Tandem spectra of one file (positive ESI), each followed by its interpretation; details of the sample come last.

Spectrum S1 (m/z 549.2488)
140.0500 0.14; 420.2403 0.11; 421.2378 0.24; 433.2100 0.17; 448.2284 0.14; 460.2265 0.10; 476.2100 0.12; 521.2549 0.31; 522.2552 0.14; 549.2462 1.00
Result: Best ion formula, uncertain: C33H33N4O4+. (p = 0.53). Observed at 7.4 min.
Peak assignments: 549.2462: precursor | 521.2549: C32H33N4O3+ (loss of CO) | 476.2100: C31H28N2O3+• | 460.2265: C32H30NO2+ (loss of CH3N3O2) | 433.2100: C26H29N2O4+ (loss of C7H4N2) | 420.2403: C29H30N3+ (loss of C4H3NO4) | 140.0500: C10H6N+

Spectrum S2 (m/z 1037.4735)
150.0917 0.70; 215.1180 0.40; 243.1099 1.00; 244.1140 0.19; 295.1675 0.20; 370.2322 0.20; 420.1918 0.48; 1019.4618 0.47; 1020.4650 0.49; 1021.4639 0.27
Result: Mass differences fit H2O to 1019.4618. Fragments with one fitting formula: 150.0917 C9H12NO+. Observed at 3.4 min.

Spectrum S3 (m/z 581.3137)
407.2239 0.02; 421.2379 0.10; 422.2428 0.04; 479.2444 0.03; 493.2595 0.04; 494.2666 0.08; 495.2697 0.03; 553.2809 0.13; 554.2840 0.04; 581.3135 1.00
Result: Likely formula C35H40N4O4 ([M+H]+, ion C35H41N4O4+). (p = 0.82). Observed at 7.0 min.
Peak assignments: 581.3135: precursor | 553.2809: C33H37N4O4+ (loss of C2H4) | 494.2666: C33H36NO3+ (loss of C2H5N3O) | 493.2595: C31H33N4O2+ (loss of C4H8O2)

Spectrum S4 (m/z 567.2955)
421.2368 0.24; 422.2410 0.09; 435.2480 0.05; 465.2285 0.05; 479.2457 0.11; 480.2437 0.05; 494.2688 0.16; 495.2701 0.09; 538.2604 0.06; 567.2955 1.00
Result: Likely formula C34H38N4O4 ([M+H]+, ion C34H39N4O4+). Likely class: Tetrapyrroles and derivatives. (p = 0.85). Observed at 6.5 min.
Peak assignments: 567.2955: precursor | 494.2688: C33H36NO3+ (loss of CH3N3O) | 479.2457: C32H33NO3+• | 435.2480: C26H33N3O3+• | 421.2368: C28H29N4+ (loss of C6H10O4)

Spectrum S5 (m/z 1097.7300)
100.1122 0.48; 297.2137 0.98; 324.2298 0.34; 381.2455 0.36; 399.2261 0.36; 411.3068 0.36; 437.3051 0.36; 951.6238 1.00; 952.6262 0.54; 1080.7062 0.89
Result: Best ion formula, uncertain: C57H97N10O11+. This ion alone may not settle the call. (p = 0.83). Observed at 6.4 min.
Peak assignments: 1080.7062: C57H94N9O11+ (loss of NH3) | 100.1122: C6H14N+

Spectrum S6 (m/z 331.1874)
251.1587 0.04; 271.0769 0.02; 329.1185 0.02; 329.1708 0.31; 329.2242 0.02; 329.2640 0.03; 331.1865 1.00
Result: Best ion formula, uncertain: C18H28NaO4+. Observed at 3.7 min.

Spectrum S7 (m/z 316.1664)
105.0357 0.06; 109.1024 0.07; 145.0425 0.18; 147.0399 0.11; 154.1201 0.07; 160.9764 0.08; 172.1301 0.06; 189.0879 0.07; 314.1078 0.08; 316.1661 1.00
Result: No confident match or formula. Observed at 3.0 min.

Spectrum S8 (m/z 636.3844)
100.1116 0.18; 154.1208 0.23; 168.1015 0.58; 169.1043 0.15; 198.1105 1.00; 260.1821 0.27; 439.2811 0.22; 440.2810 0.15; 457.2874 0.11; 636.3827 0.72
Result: Fragments with one fitting formula: 100.1116 C6H14N+. Observed at 3.2 min.

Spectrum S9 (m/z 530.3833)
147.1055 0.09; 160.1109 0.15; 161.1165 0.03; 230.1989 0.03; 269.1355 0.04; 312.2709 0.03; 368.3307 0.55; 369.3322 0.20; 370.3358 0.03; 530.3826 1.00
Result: Best ion formula, uncertain: C32H52NO5+. (p = 0.55). Observed at 3.4 min.
Peak assignments: 530.3826: precursor | 368.3307: C26H42N+ (loss of C6H10O5) | 160.1109: C11H14N+

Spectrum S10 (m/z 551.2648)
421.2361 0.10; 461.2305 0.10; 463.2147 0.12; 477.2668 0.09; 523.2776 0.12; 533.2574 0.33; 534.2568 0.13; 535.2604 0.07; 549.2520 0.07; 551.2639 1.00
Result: Unknown. Observed at 7.3 min.

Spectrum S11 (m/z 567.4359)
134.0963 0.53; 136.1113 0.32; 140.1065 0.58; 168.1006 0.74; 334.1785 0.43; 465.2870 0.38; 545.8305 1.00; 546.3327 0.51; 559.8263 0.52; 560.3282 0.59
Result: Fragments with one fitting formula: 136.1113 C9H14N+, 134.0963 C9H12N+. Observed at 4.6 min.

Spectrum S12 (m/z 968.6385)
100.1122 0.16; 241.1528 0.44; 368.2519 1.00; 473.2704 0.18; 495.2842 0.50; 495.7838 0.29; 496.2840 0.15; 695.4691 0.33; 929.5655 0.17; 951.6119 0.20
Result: Mass differences fit NH3 to 951.6119. Fragments with one fitting formula: 100.1122 C6H14N+. Observed at 4.4 min.

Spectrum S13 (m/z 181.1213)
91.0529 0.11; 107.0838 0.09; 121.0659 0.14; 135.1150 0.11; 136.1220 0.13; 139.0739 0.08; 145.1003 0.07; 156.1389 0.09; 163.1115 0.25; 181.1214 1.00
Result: Likely formula C11H16O2 ([M+H]+, ion C11H17O2+). Observed at 3.2 min.

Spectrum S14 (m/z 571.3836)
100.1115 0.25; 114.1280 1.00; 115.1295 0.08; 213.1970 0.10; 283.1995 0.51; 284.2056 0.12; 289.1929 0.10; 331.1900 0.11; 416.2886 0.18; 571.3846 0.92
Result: Fragments with one fitting formula: 114.1280 C7H16N+, 100.1115 C6H14N+. Observed at 3.6 min.

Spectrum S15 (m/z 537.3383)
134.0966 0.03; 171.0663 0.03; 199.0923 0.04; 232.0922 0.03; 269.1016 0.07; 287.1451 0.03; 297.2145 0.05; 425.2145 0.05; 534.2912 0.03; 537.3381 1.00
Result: Best ion formula, uncertain: C28H50NaO8+. A better scan would help confirm this. Observed at 5.5 min.

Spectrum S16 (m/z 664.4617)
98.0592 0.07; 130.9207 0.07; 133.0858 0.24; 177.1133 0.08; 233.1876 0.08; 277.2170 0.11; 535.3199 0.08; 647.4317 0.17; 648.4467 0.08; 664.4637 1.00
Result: Ion formula C34H66NO11+; adduct and structure open. A better scan would help confirm this. Observed at 5.5 min.

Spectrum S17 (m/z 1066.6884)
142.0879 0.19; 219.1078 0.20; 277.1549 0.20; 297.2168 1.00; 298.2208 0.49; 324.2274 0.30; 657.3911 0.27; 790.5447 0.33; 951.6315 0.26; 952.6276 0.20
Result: Unassigned. Observed at 5.5 min.

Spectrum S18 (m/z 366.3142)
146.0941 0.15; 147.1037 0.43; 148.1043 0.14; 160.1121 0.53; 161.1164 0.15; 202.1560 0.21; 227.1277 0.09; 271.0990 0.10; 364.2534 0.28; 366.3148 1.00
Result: Fragments with one fitting formula: 160.1121 C11H14N+. Observed at 6.2 min.

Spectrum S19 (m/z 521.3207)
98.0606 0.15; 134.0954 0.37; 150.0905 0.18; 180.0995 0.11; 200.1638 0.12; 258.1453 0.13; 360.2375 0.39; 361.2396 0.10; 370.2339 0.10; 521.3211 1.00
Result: Fragments with one fitting formula: 134.0954 C9H12N+. Observed at 3.3 min.

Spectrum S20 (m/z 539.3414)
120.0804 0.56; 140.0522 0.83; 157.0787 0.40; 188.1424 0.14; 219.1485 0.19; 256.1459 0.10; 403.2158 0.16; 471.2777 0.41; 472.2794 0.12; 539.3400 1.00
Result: [M+H]+ of C31H46N4O2S; a weak lead is CC(C)=CCN(CC=C(C)C)C(Cc1ccccc1)C(=O)NC(C(=O)NC(c1nccs1)C(C)C)C(C)C or something close to it. Likely class: Carboxylic acids and derivatives. (p = 0.52). Observed at 3.4 min.
Structure candidates for C31H46N4O2S [M+H]+, most likely first: CC(C)=CCN(CC=C(C)C)C(Cc1ccccc1)C(=O)NC(C(=O)NC(c1nccs1)C(C)C)C(C)C (0.52) | other (0.48)
Peak assignments: 539.3400: precursor | 471.2777: C26H39N4O2S+ (loss of C5H8) | 403.2158: C21H31N4O2S+ (loss of C10H16) | 256.1459: C12H22N3OS+ | 219.1485: C13H19N2O+ | 188.1424: C13H18N+ | 157.0787: C7H13N2S+ | 140.0522: C7H10NS+ | 120.0804: C8H10N+

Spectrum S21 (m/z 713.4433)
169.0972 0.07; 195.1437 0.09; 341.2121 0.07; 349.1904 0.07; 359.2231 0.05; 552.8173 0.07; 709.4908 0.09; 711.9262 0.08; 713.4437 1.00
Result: Best ion formula, uncertain: C36H66NaO12+. This ion alone may not settle the call. Observed at 5.5 min.

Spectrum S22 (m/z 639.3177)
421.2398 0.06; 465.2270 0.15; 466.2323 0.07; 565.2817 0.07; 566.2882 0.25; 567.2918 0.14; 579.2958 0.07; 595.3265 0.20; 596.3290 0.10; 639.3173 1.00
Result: Best ion formula, uncertain: C37H43N4O6+. (p = 0.51). Observed at 7.4 min.
Peak assignments: 639.3173: precursor | 595.3265: C36H43N4O4+ (loss of CO2) | 579.2958: C35H39N4O4+ (loss of C2H4O2) | 567.2918: C34H39N4O4+ (loss of C3H4O2) | 566.2882: C36H40NO5+ (loss of CH3N3O) | 565.2817: C34H37N4O4+ (loss of C3H6O2) | 421.2398: C30H31NO+•

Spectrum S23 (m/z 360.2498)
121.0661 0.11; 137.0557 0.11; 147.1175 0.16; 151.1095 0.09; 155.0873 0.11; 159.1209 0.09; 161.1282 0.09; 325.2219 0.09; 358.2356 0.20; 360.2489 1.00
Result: Best ion formula, uncertain: C20H35NNaO3+. This ion alone may not settle the call. Observed at 6.0 min.

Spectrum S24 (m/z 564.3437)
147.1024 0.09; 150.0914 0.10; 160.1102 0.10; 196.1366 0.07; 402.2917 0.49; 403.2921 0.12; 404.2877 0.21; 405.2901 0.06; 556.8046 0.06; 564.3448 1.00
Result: Mass differences fit C6H10O5 to 402.2917. Fragments with one fitting formula: 150.0914 C9H12NO+. Observed at 3.5 min.

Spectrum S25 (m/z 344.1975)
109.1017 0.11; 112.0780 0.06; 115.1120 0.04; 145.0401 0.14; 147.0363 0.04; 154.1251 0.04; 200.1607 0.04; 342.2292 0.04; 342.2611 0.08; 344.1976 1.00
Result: Fragments with one fitting formula: 115.1120 C7H15O+, 109.1017 C8H13+. Observed at 3.7 min.

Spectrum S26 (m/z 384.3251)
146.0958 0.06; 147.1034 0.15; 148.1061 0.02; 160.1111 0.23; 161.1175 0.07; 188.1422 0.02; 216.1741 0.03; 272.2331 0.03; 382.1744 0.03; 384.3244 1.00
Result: Best ion formula, uncertain: C26H42NO+. Likely class: Pyridines and derivatives. (p = 0.86). Observed at 3.8 min.
Peak assignments: 384.3244: precursor | 216.1741: C15H22N+ (loss of C11H20O) | 188.1422: C13H18N+ (loss of C13H24O) | 160.1111: C11H14N+ | 147.1034: C10H13N+• | 146.0958: C10H12N+

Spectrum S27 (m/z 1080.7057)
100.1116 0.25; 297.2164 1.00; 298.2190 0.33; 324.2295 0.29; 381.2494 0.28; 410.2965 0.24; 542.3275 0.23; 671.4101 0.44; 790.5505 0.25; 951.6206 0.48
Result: Best ion formula, uncertain: C57H94N9O11+. Likely class: Carboxylic acids and derivatives. (p = 0.85). Observed at 6.3 min.
Structure candidates for C57H93N9O11 [M+H]+, most likely first: Amantamide, CCCC(=O)NC(C(=O)N(C)C(CC(C)C)C(=O)NC(CC(C)C)C(=O)N1CCCC1C(=O)N(C)C(C(=O)NC(C(=O)NCC(=O)N(C)C(Cc1ccccc1)C(=O)N1CCCC1C(=O)OC)C(C)CC)C(C)C)C(C)C (0.20) | other (0.80)
Peak assignments: 951.6206: C51H83N8O9+ (loss of C6H11NO2) | 297.2164: C16H29N2O3+ | 100.1116: C6H14N+

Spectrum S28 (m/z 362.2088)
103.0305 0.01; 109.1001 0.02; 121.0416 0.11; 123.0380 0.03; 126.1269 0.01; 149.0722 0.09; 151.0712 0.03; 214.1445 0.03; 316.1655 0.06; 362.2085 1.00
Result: Mass differences fit C2H6O to 316.1655. Fragments with one fitting formula: 126.1269 C8H16N+, 109.1001 C8H13+. Formula candidates: C17H33NO5P+ (score 0.47, explains 61%). Observed at 3.1 min.

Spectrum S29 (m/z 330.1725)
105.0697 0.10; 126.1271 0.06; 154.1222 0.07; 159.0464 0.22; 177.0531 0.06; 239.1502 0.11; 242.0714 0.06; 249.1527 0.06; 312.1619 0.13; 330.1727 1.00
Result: Mass differences fit H2O to 312.1619. Formula candidates: C16H28NO4S+ (score 0.52, explains 66%). If right, neutral C16H27NO4S, [M+H]+. If C16H28NO4S+: fragment formulas: 312.1619 C16H26NO3S+, 177.0531 C10H9O3+, 159.0464 C7H11O2S+, 154.1222 C9H16NO+, 126.1271 C8H16N+, 105.0697 C8H9+. Observed at 2.8 min.

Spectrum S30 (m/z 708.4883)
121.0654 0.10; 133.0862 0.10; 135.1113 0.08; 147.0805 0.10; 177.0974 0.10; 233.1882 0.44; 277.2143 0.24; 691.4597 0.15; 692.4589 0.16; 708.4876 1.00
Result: Best ion formula, uncertain: C36H70NO12+. (p = 0.70). Observed at 5.5 min.
Structure candidates for C36H66O12 [M+NH4]+, most likely first: Octoxynol-11, CC(C)(C)CC(C)(C)c1ccc(OCCOCCOCCOCCOCCOCCOCCOCCOCCOCCOCCO)cc1 (0.24) | CCCCCCCCc1ccc(OCCOCCOCCOCCOCCOCCOCCOCCOCCOCCOCCO)cc1 (0.04) | other (0.72)
Peak assignments: 708.4876: precursor | 692.4589: C35H66NO12+ (loss of CH4) | 691.4597: C36H67O12+ (loss of NH3) | 277.2143: C18H29O2+ | 233.1882: C16H25O+ | 147.0805: C10H11O+ | 133.0862: C6H13O3+

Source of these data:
Sample origin: Alcyonacea (coral)
Acquired on: maXis 4G
Preparation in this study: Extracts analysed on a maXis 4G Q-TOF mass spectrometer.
Run details: material: coral extract; method: maXis 4G, LC-MS/MS
Title: SIO coral
MassIVE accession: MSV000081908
